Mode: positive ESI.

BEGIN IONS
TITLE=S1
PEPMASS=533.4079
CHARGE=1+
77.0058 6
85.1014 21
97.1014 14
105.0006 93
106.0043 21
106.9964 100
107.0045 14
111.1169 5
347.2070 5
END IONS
Formula: undetermined. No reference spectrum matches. Elutes at 6.4 min.

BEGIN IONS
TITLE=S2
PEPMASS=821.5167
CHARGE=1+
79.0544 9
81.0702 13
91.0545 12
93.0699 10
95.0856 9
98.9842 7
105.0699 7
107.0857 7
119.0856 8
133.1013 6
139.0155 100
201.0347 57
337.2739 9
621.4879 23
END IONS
Formula: undetermined. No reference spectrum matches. Elutes at 5.8 min.

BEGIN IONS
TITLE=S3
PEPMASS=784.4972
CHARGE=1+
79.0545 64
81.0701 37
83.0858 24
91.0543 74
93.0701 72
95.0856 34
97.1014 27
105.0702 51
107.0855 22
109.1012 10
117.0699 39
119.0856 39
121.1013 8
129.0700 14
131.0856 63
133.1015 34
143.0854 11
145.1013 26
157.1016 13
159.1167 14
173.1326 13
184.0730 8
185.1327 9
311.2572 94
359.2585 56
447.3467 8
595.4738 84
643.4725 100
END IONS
Formula: undetermined. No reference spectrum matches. Elutes at 6.4 min.

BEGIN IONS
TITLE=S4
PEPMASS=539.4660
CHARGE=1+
81.0701 38 C6H9+
83.0858 15 C6H11+
85.1014 8 C6H13+
93.0700 4 C7H9+
95.0857 36 C7H11+
97.1014 8 C7H13+
109.1014 17 C8H13+
111.1170 5 C8H15+
121.1013 15 C9H13+
123.1167 9 C9H15+
135.1171 7 C10H15+
137.1311 4
211.2054 8 C14H27O+
237.2216 9 C16H29O+
285.2426 100 C17H33O3+
311.2573 71 C19H35O3+
401.4376 5
521.4555 49 C33H61O4+ loss of H2O
END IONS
C33H63O5+; most likely C33H62O5 as [M+H]+. No structure assigned. Class: Glycerolipids. Confidence 0.85. Elutes at 6.5 min.

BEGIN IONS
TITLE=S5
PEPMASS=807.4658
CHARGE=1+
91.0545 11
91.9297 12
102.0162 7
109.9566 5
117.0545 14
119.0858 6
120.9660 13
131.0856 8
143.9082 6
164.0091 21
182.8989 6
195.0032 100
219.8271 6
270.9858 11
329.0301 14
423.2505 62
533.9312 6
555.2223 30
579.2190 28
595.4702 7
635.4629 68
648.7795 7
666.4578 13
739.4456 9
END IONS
Formula: undetermined. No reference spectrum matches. Elutes at 6.6 min.

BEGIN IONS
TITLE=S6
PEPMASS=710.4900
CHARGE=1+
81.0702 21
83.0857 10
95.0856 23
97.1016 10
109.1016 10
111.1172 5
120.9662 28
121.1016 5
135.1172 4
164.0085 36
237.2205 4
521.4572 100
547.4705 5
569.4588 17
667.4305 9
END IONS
Formula: undetermined. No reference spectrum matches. Elutes at 5.9 min.

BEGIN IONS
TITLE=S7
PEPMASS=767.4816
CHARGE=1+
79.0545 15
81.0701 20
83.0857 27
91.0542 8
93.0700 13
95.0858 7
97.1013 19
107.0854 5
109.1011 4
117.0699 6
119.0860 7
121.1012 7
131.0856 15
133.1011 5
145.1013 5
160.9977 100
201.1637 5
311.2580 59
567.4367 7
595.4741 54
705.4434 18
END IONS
Formula: undetermined. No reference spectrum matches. Elutes at 5.7 min.

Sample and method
MS platform: Q-Exactive
Study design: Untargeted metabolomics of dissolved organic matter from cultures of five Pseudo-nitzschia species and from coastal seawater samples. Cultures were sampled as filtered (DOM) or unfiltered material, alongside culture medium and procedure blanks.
Run type: blank
Data set: Pseudonitzschia Metabolomes
Accession: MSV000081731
